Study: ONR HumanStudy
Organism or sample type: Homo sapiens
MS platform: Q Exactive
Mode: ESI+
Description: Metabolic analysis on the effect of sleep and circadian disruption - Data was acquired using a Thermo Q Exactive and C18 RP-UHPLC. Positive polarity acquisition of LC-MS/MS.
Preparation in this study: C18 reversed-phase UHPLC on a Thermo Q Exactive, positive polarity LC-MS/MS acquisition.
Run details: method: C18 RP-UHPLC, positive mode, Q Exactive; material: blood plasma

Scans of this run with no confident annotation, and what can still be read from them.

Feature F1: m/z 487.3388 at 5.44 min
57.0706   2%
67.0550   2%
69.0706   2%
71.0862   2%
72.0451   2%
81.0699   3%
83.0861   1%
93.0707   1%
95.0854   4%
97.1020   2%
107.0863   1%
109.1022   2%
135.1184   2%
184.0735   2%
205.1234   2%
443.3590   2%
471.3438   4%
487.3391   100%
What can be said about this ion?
Fragments with one fitting formula: 107.0863 C8H11+, 97.1020 C7H13+, 95.0854 C7H11+, 93.0707 C7H9+, 83.0861 C6H11+, 81.0699 C6H9+, 72.0451 C3H6NO+, 71.0862 C5H11+, 69.0706 C5H9+, 67.0550 C5H7+, 57.0706 C4H9+.

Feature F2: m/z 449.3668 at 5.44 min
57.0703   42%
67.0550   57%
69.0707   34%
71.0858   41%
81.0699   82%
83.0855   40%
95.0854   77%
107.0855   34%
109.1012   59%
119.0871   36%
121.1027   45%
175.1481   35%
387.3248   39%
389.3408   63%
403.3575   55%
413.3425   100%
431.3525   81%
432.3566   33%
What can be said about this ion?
Fragments with one fitting formula: 109.1012 C8H13+, 107.0855 C8H11+, 95.0854 C7H11+, 83.0855 C6H11+, 81.0699 C6H9+, 71.0858 C5H11+, 69.0707 C5H9+, 67.0550 C5H7+, 57.0703 C4H9+.

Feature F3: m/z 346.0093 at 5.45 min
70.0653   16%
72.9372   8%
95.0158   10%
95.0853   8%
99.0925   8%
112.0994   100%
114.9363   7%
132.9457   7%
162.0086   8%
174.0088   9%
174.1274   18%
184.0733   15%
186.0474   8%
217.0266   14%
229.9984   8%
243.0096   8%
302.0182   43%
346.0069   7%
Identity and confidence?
Mass differences fit CO2 to 302.0182. Fragments with one fitting formula: 99.0925 C5H11N2+, 95.0853 C7H11+, 70.0653 C4H8N+. Commonly read as 70.0653 (proline immonium), though other structures fit.

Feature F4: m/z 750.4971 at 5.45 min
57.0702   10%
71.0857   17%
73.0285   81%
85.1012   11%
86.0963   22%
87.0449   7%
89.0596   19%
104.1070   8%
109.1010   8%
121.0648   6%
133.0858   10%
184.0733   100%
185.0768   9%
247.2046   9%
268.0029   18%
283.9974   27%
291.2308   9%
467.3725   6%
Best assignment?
Fragments with one fitting formula: 109.1010 C8H13+, 104.1070 C5H14NO+, 89.0596 C4H9O2+, 87.0449 C4H7O2+, 86.0963 C5H12N+, 85.1012 C6H13+, 73.0285 C3H5O2+, 71.0857 C5H11+, 57.0702 C4H9+. Commonly read as 89.0596 (polyethylene glycol unit), though other structures fit.

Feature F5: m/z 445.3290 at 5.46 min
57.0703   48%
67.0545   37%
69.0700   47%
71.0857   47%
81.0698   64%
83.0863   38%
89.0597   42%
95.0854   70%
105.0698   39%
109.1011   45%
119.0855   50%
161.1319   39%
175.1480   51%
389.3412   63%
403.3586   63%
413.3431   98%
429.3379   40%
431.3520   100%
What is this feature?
Ion formula probably C28H45O4+. A better scan would help confirm this.
Peak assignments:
- 389.3412: C26H45O2+ (C2O2 lost)
- 175.1480: C13H19+
- 161.1319: C12H17+
- 119.0855: C9H11+
- 109.1011: C8H13+
- 105.0698: C8H9+
- 95.0854: C7H11+
- 83.0863: C6H11+
- 81.0698: C6H9+
- 71.0857: C5H11+
- 69.0700: C5H9+
- 67.0545: C5H7+
- 57.0703: C4H9+

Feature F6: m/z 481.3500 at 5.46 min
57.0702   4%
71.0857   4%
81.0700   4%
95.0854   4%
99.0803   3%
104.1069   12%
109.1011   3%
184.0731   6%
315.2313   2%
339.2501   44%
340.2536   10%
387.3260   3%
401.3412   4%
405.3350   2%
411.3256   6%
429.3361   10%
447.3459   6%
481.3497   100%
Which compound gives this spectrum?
Ion formula probably C26H50NaO6+.
Peak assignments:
- 481.3497: C26H50NaO6+ precursor
- 401.3412: C25H46NaO2+ (CH4O4 lost)
- 387.3260: C26H43O2+ (H7NaO4 lost)
- 339.2501: C18H36NaO4+
- 184.0731: C9H12O4+•
- 109.1011: C8H13+
- 99.0803: C6H11O+
- 95.0854: C7H11+
- 81.0700: C6H9+
- 71.0857: C5H11+
- 57.0702: C4H9+

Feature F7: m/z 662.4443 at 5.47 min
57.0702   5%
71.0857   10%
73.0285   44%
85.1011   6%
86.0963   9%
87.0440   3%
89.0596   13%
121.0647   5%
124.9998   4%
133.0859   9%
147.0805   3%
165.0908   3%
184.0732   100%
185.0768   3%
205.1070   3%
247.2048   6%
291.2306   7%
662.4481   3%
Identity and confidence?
Fragments with one fitting formula: 89.0596 C4H9O2+, 86.0963 C5H12N+, 85.1011 C6H13+, 73.0285 C3H5O2+, 71.0857 C5H11+, 57.0702 C4H9+.

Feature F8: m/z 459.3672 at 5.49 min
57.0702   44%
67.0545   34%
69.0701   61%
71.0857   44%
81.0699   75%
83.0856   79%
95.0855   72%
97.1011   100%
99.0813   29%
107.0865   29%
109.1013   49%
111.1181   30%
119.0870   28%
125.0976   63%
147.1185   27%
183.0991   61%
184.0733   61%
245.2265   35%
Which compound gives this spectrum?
Fragments with one fitting formula: 109.1013 C8H13+, 99.0813 C6H11O+, 97.1011 C7H13+, 95.0855 C7H11+, 83.0856 C6H11+, 81.0699 C6H9+, 71.0857 C5H11+, 69.0701 C5H9+, 67.0545 C5H7+, 57.0702 C4H9+. Ranked ion formulas (unconfirmed): C26H51O6+, score 0.32.

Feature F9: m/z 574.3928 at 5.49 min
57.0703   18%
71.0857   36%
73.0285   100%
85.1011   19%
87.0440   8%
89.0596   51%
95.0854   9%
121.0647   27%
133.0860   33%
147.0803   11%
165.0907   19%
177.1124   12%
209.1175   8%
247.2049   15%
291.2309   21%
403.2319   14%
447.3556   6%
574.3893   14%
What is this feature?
[M+NH4]+ of C30H52O9; a weak lead is CCCCCCCCCc1ccc(OCCOCCOCCOCCOCCOCCOCCC(=O)O)cc1 or something close to it.
Peak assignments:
- 574.3893: C30H56NO9+ precursor
- 403.2319: C20H35O8+
- 291.2309: C19H31O2+
- 247.2049: C17H27O+
- 209.1175: C12H17O3+
- 177.1124: C8H17O4+
- 165.0907: C10H13O2+
- 147.0803: C10H11O+
- 133.0860: C6H13O3+
- 121.0647: C8H9O+
- 95.0854: C7H11+
- 89.0596: C4H9O2+
- 87.0440: C4H7O2+
- 85.1011: C6H13+
- 73.0285: C3H5O2+
- 71.0857: C5H11+
- 57.0703: C4H9+
Candidates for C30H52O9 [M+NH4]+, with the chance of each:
- CCCCCCCCCc1ccc(OCCOCCOCCOCCOCCOCCOCCC(=O)O)cc1 (21%)
- CCCCCCCCCc1ccc(OCCOCCOCCOCCOCCOCCOCCOC=O)cc1 (in silico) (5%)
- none of these (74%)

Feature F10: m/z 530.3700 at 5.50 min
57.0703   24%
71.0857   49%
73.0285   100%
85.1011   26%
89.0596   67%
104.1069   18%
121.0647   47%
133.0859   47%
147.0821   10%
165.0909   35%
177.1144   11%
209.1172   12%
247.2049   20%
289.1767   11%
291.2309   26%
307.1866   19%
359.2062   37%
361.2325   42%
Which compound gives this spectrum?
[M+NH4]+ of C28H48O8; a weak lead is CCCCCCCCc1ccc(OCCOCCOCCOCCOCCOCCOCC=O)cc1 or something close to it.
Peak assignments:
- 359.2062: C18H31O7+
- 291.2309: C19H31O2+
- 247.2049: C17H27O+
- 209.1172: C12H17O3+
- 165.0909: C10H13O2+
- 121.0647: C8H9O+
- 85.1011: C6H13+
- 73.0285: C3H5O2+
- 71.0857: C5H11+
- 57.0703: C4H9+

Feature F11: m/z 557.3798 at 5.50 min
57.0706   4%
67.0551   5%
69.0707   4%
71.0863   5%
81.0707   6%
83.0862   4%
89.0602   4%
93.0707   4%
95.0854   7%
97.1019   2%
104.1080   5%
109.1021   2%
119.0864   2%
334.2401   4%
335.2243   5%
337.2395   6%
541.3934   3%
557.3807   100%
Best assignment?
Fragments with one fitting formula: 119.0864 C9H11+, 109.1021 C8H13+, 104.1080 C5H14NO+, 97.1019 C7H13+, 95.0854 C7H11+, 93.0707 C7H9+, 89.0602 C4H9O2+, 83.0862 C6H11+, 81.0707 C6H9+, 71.0863 C5H11+, 69.0707 C5H9+, 67.0551 C5H7+, 57.0706 C4H9+. Commonly read as 104.1080 (choline), 89.0602 (polyethylene glycol unit), though other structures fit.

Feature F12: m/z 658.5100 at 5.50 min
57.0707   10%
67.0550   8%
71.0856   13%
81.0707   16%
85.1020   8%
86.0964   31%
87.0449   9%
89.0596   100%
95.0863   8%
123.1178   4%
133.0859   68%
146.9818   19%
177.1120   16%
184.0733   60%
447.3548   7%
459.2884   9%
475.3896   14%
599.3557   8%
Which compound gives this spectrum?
Fragments with one fitting formula: 95.0863 C7H11+, 89.0596 C4H9O2+, 87.0449 C4H7O2+, 86.0964 C5H12N+, 85.1020 C6H13+, 81.0707 C6H9+, 71.0856 C5H11+, 67.0550 C5H7+, 57.0707 C4H9+. Commonly read as 89.0596 (polyethylene glycol unit), though other structures fit.

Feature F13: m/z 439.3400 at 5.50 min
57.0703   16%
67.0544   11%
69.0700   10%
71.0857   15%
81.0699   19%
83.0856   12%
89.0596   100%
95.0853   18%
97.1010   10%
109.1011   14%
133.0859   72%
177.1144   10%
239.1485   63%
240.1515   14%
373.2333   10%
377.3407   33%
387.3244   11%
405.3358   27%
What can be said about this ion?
Ion formula probably C26H47O5+. A better scan would help confirm this.
Peak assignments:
- 377.3407: C25H45O2+ (CH2O3 lost)
- 109.1011: C8H13+
- 97.1010: C7H13+
- 95.0853: C7H11+
- 83.0856: C6H11+
- 81.0699: C6H9+
- 71.0857: C5H11+
- 69.0700: C5H9+
- 67.0544: C5H7+
- 57.0703: C4H9+
Candidates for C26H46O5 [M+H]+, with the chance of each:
- CCCCCC(=O)C=CC=C(CCCCC(CCC(=O)O)CCC(C)C)CC(O)CO (in silico) (12%)
- CCCCCC1C=CC(CCCCCC(C(=O)O)C(O)CCC2(O)CCCC2)C(O)C1 (3%)
- none of these (85%)

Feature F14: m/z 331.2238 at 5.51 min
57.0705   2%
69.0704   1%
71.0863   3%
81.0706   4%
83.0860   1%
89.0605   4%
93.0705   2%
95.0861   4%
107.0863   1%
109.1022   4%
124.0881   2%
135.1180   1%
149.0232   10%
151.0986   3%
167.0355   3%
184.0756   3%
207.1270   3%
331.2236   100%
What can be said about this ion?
Ion formula C19H32NaO3+; adduct and structure open. Another ion of the same compound would help confirm this.

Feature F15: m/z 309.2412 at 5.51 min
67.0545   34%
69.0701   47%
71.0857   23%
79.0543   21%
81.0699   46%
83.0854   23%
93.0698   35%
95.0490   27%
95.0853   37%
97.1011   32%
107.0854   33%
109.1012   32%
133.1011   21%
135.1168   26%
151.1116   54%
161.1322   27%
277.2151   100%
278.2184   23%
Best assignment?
Tentatively the lipid FA 18:3;O methyl ester (C19H32O3, [M+H]+).
Peak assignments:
- 277.2151: C18H29O2+ (CH4O lost)
- 161.1322: C12H17+
- 151.1116: C10H15O+
- 135.1168: C10H15+
- 133.1011: C10H13+
- 109.1012: C8H13+
- 107.0854: C8H11+
- 97.1011: C7H13+
- 95.0853: C7H11+
- 95.0490: C6H7O+
- 93.0698: C7H9+
- 83.0854: C6H11+
- 81.0699: C6H9+
- 79.0543: C6H7+
- 71.0857: C5H11+
- 69.0701: C5H9+
- 67.0545: C5H7+

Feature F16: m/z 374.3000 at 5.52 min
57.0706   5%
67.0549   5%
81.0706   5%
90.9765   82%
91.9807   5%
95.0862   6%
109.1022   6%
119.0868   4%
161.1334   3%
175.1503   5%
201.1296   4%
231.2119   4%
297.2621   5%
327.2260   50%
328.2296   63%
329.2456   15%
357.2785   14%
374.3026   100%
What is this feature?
Fragments with one fitting formula: 95.0862 C7H11+, 81.0706 C6H9+, 67.0549 C5H7+, 57.0706 C4H9+.

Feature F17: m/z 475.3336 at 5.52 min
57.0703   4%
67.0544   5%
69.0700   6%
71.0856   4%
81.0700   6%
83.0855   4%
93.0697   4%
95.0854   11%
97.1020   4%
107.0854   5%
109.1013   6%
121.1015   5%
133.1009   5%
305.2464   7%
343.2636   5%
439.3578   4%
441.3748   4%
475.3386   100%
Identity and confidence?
Mass differences fit HCl to 439.3578. Fragments with one fitting formula: 133.1009 C10H13+, 121.1015 C9H13+, 109.1013 C8H13+, 107.0854 C8H11+, 97.1020 C7H13+, 95.0854 C7H11+, 93.0697 C7H9+, 83.0855 C6H11+, 81.0700 C6H9+, 71.0856 C5H11+, 69.0700 C5H9+, 67.0544 C5H7+, 57.0703 C4H9+. Ranked ion formulas (unconfirmed): C29H48O3P+, score 0.09.

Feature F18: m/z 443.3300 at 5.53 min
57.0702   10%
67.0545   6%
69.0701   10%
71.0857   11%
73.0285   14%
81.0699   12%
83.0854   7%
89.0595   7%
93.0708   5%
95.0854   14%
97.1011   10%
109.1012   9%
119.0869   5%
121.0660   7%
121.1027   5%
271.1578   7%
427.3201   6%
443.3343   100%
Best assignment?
Fragments with one fitting formula: 109.1012 C8H13+, 97.1011 C7H13+, 95.0854 C7H11+, 93.0708 C7H9+, 89.0595 C4H9O2+, 83.0854 C6H11+, 81.0699 C6H9+, 73.0285 C3H5O2+, 71.0857 C5H11+, 69.0701 C5H9+, 67.0545 C5H7+, 57.0702 C4H9+. Commonly read as 89.0595 (polyethylene glycol unit), though other structures fit.

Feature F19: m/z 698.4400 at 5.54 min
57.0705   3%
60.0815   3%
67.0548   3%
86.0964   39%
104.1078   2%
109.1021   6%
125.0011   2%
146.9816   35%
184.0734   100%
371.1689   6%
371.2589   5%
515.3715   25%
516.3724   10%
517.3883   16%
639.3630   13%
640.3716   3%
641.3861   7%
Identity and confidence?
Ion formula probably C35H66NNaO9P+. A better scan would help confirm this.
Peak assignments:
- 639.3630: C32H57NaO9P+ (C3H9N lost)
- 371.2589: C24H35O3+
- 146.9816: C2H5NaO4P+
- 109.1021: C8H13+
- 86.0964: C5H12N+

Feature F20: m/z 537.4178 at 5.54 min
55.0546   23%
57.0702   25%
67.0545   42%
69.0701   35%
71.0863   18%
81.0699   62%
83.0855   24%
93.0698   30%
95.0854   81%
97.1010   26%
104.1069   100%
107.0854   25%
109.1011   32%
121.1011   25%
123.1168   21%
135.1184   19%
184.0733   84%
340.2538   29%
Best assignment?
Fragments with one fitting formula: 123.1168 C9H15+, 121.1011 C9H13+, 109.1011 C8H13+, 107.0854 C8H11+, 104.1069 C5H14NO+, 97.1010 C7H13+, 95.0854 C7H11+, 93.0698 C7H9+, 83.0855 C6H11+, 81.0699 C6H9+, 71.0863 C5H11+, 69.0701 C5H9+, 67.0545 C5H7+, 57.0702 C4H9+, 55.0546 C4H7+. Commonly read as 104.1069 (choline), though other structures fit.

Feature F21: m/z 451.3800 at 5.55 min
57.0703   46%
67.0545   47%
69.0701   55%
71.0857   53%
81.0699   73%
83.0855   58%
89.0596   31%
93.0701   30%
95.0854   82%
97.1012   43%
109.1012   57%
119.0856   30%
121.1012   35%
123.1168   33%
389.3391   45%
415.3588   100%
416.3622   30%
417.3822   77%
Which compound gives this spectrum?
Ion formula probably C28H51O4+. A better scan would help confirm this.
Peak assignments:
- 415.3588: C28H47O2+ (2 H2O lost)
- 389.3391: C26H45O2+ (C2H6O2 lost)
- 123.1168: C9H15+
- 121.1012: C9H13+
- 119.0856: C9H11+
- 109.1012: C8H13+
- 97.1012: C7H13+
- 95.0854: C7H11+
- 93.0701: C7H9+
- 83.0855: C6H11+
- 81.0699: C6H9+
- 71.0857: C5H11+
- 69.0701: C5H9+
- 67.0545: C5H7+
- 57.0703: C4H9+

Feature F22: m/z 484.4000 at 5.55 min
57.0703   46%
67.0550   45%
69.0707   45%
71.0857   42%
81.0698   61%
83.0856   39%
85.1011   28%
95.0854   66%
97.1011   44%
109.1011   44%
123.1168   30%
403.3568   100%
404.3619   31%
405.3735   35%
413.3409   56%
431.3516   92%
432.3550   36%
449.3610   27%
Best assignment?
Likely formula C28H50O5 ([M+NH4]+, ion C28H54NO5+).
Peak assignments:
- 449.3610: C28H49O4+ (H2O + NH3 lost)
- 431.3516: C28H47O3+ (2 H2O + NH3 lost)
- 413.3409: C28H45O2+ (H9NO3 lost)
- 405.3735: C27H49O2+ (CH5NO3 lost)
- 403.3568: C27H47O2+ (CH7NO3 lost)
- 123.1168: C9H15+
- 109.1011: C8H13+
- 97.1011: C7H13+
- 95.0854: C7H11+
- 85.1011: C6H13+
- 83.0856: C6H11+
- 81.0698: C6H9+
- 71.0857: C5H11+
- 69.0707: C5H9+
- 67.0550: C5H7+
- 57.0703: C4H9+

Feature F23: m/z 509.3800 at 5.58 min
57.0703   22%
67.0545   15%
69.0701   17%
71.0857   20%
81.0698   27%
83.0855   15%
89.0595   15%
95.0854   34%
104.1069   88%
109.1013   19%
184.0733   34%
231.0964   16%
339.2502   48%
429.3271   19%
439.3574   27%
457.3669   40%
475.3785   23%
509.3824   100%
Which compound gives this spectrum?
Fragments with one fitting formula: 109.1013 C8H13+, 104.1069 C5H14NO+, 95.0854 C7H11+, 89.0595 C4H9O2+, 83.0855 C6H11+, 81.0698 C6H9+, 71.0857 C5H11+, 69.0701 C5H9+, 67.0545 C5H7+, 57.0703 C4H9+. Commonly read as 104.1069 (choline), 89.0595 (polyethylene glycol unit), though other structures fit.

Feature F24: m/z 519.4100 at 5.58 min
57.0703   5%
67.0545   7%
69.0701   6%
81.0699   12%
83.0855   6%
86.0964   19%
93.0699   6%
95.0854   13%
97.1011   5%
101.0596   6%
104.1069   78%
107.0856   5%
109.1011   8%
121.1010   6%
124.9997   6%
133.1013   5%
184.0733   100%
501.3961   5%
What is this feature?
Fragments with one fitting formula: 121.1010 C9H13+, 109.1011 C8H13+, 104.1069 C5H14NO+, 97.1011 C7H13+, 95.0854 C7H11+, 93.0699 C7H9+, 86.0964 C5H12N+, 83.0855 C6H11+, 81.0699 C6H9+, 69.0701 C5H9+, 67.0545 C5H7+. Commonly read as 104.1069 (choline), though other structures fit.

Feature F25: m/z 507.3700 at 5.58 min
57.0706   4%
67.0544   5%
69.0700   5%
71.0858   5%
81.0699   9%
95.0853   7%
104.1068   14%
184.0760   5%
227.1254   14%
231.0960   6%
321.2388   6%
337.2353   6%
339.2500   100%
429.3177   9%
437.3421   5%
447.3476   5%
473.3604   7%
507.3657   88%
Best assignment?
Fragments with one fitting formula: 104.1068 C5H14NO+, 95.0853 C7H11+, 81.0699 C6H9+, 69.0700 C5H9+, 67.0544 C5H7+.
